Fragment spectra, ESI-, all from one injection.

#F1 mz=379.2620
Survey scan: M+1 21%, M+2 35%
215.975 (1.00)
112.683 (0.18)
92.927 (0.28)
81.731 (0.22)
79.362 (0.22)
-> Tentative composition C24H36NaO2-. Another ion of the same compound would help confirm this. Much of the strong signal is not assigned to this ion. Observed at 2.9 min. Energy setting: 30.

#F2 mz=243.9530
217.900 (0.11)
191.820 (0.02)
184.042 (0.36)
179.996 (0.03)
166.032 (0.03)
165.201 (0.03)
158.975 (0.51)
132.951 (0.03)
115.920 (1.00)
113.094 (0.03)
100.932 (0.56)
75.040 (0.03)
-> Reads as inorganic or metal-containing ion. Confidence 0.80. The spectrum may be mixed. Observed at 3.4 min. Energy setting: 30.

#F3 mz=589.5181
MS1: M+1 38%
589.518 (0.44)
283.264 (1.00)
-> Likely formula C36H72O4 ([M+Na-2H]-, ion C36H70NaO4-). Another ion of the same compound would help confirm this. Confidence 0.70. Observed at 3.1 min. Energy setting: 30.
Assigned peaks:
589.518 C36H70NaO4- (precursor)
283.264 C18H35O2-

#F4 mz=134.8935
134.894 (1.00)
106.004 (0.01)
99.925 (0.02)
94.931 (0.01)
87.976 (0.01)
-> Reads as inorganic or metal-containing ion. Confidence 0.65. Observed at 2.7 min. Energy setting: 30.

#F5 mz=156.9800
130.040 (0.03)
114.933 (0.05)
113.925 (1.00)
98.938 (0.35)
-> Reads as inorganic or metal-containing ion. Confidence 0.80. The spectrum may be mixed. Observed at 2.4 min. Energy setting: 30.

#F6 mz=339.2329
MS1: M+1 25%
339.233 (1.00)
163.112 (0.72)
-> Tentatively 2,2`-Methylenebis(6-tert-butyl-p-cresol), Cc1cc(Cc2cc(C)cc(C(C)(C)C)c2O)c(O)c(C(C)(C)C)c1 or a related isomer (C23H32O2, [M-H]-). This scan alone may not settle the call. Confidence 0.54. Observed at 2.5 min. Energy setting: 30.
Possible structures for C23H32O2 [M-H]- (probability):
2,2`-Methylenebis(6-tert-butyl-p-cresol), Cc1cc(Cc2cc(C)cc(C(C)(C)C)c2O)c(O)c(C(C)(C)C)c1: 0.37
none of these: 0.63
Assigned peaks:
339.233 C23H31O2- (precursor)
163.112 C11H15O- loss of C12H16O

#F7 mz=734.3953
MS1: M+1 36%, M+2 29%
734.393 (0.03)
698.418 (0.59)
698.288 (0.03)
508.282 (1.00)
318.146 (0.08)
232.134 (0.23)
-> [M+Cl]- of C42H57N3O6; probably Antioxidant TH-1790, Cc1cc(C(C)(C)C)c(O)c(C)c1Cn1c(=O)n(Cc2c(C)cc(C(C)(C)C)c(O)c2C)c(=O)n(Cc2c(C)cc(C(C)(C)C)c(O)c2C)c1=O or a near isomer. Class: Benzene and substituted derivatives. Confidence 0.80. Observed at 3.2 min. Energy setting: 30.
Possible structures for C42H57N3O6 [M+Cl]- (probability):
Antioxidant TH-1790, Cc1cc(C(C)(C)C)c(O)c(C)c1Cn1c(=O)n(Cc2c(C)cc(C(C)(C)C)c(O)c2C)c(=O)n(Cc2c(C)cc(C(C)(C)C)c(O)c2C)c1=O: 0.37
CCCCc1cc(C)c(Cn2c(=O)n(Cc3c(C)cc(CCCC)c(O)c3C)c(=O)n(Cc3c(C)cc(CCCC)c(O)c3C)c2=O)c(C)c1O: 0.10
Cc1c(O)cc(C(C)(C)C)c(C)c1Cn1c(=O)n(Cc2c(C)c(O)cc(C(C)(C)C)c2C)c(=O)n(Cc2c(C)c(O)cc(C(C)(C)C)c2C)c1=O: 0.10
CCC(C)c1cc(C)c(Cn2c(=O)n(Cc3c(C)cc(C(C)CC)c(O)c3C)c(=O)n(Cc3c(C)cc(C(C)CC)c(O)c3C)c2=O)c(C)c1O: 0.05
CC(C)c1cc(Cn2c(=O)n(Cc3cc(C(C)C)c(O)c(C(C)C)c3)c(=O)n(Cc3cc(C(C)C)c(O)c(C(C)C)c3)c2=O)cc(C(C)C)c1O: 0.05
none of these: 0.33
Assigned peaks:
734.393 C42H57ClN3O6- (precursor)
698.418 C42H56N3O6- loss of HCl
508.282 C29H38N3O5-
318.146 C16H20N3O4-
232.134 C14H18NO2-

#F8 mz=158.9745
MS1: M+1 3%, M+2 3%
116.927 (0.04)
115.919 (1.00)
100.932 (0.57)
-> Reads as inorganic or metal-containing ion. Confidence 0.80. Observed at 3.1 min. Energy setting: 30.

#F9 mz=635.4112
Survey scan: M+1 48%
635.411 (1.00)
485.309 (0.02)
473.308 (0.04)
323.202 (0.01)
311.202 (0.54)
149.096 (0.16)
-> Tentatively CC(C)(C)c1ccc(O)c(Cc2cc(C(C)(C)C)cc(Cc3cc(C(C)(C)C)cc(Cc4cc(C(C)(C)C)ccc4O)c3O)c2O)c1 or a related isomer (C43H56O4, [M-H]-). Confidence 0.51. Observed at 3.6 min. Energy setting: 30.
Possible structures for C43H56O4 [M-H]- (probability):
CC(C)(C)c1ccc(O)c(Cc2cc(C(C)(C)C)cc(Cc3cc(C(C)(C)C)cc(Cc4cc(C(C)(C)C)ccc4O)c3O)c2O)c1: 0.41
CC(C)(C)c1cc(Cc2ccc(O)c(C(C)(C)C)c2)c(O)c(Cc2cc(C(C)(C)C)cc(Cc3ccc(O)c(C(C)(C)C)c3)c2O)c1: 0.08
CC(C)(C)c1cc(Cc2cc(Cc3cc(Cc4ccc(O)c(C(C)(C)C)c4)cc(C(C)(C)C)c3O)c(O)c(C(C)(C)C)c2)ccc1O: 0.04
none of these: 0.47
Assigned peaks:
635.411 C43H55O4- (precursor)
311.202 C21H27O2-
149.096 C10H13O-

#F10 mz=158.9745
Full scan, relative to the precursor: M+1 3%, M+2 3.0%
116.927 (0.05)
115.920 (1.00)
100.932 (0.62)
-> Reads as inorganic or metal-containing ion. Confidence 0.80. Observed at 2.4 min. Energy setting: 30.

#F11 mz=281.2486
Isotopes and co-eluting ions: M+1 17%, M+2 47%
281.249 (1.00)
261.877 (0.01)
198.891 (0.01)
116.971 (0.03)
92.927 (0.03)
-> Tentative composition C18H33O2-. Observed at 3.1 min. Energy setting: 30.

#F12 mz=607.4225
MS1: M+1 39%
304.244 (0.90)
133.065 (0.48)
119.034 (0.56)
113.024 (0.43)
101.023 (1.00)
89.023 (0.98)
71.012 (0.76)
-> Tentative composition C35H59O8-. Observed at 3.6 min. Energy setting: 30.

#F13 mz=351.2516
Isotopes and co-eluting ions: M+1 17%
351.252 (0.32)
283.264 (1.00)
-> Ion formula C19H36NaO4-; adduct and structure open. Another ion of the same compound would help confirm this. Confidence 0.93. Observed at 3.1 min. Energy setting: 30.
Assigned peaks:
351.252 C19H36NaO4- (precursor)
283.264 C18H35O2- loss of CHNaO2

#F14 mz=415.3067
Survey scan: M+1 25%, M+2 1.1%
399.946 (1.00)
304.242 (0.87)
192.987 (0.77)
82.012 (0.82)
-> Tentative composition C23H43O6-. Much of the strong signal is not assigned to this ion. Observed at 2.6 min. Energy setting: 30.

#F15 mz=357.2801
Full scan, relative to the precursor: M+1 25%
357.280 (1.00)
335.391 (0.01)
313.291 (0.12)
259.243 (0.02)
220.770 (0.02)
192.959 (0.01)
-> Tentative composition C24H37O2-. Observed at 2.8 min. Energy setting: 30.

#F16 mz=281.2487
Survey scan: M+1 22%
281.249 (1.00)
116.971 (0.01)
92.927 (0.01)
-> Ion formula C18H33O2-; adduct and structure open. This scan alone may not settle the call. Observed at 2.4 min. Energy setting: 30.

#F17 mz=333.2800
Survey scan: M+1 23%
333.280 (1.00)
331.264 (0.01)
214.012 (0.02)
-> Ion formula C22H37O2-; adduct and structure open. This scan alone may not settle the call. Observed at 3.0 min. Energy setting: 30.

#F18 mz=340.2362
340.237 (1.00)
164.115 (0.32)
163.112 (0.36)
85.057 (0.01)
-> Tentatively 2,2`-Methylenebis(6-tert-butyl-p-cresol), Cc1cc(Cc2cc(C)cc(C(C)(C)C)c2O)c(O)c(C(C)(C)C)c1 or a related isomer (C23H32O2, [M-H]-). The selected precursor is its M+1 isotope peak. Confidence 0.54. The spectrum may be mixed. Observed at 2.5 min. Energy setting: 30.

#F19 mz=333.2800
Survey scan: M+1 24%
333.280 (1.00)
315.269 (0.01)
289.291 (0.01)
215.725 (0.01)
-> Ion formula C22H37O2-; adduct and structure open. Class: Fatty Acyls. Confidence 1.00. Observed at 3.0 min. Energy setting: 30.
Assigned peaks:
333.280 C22H37O2- (precursor)
315.269 C22H35O- loss of H2O
289.291 C21H37- loss of CO2

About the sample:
Organism or sample type: Homo sapiens
Mass spectrometer: Thermo Q Exactive HF hybrid Orbitrap
Material: iPSC-derived cardiomyocytes
Mass range: lowmz
Genotype: HADHA mutant
Treatment: fatty acid supplementation
Method: reversed phase C18, negative mode
Time: 12 days
Title: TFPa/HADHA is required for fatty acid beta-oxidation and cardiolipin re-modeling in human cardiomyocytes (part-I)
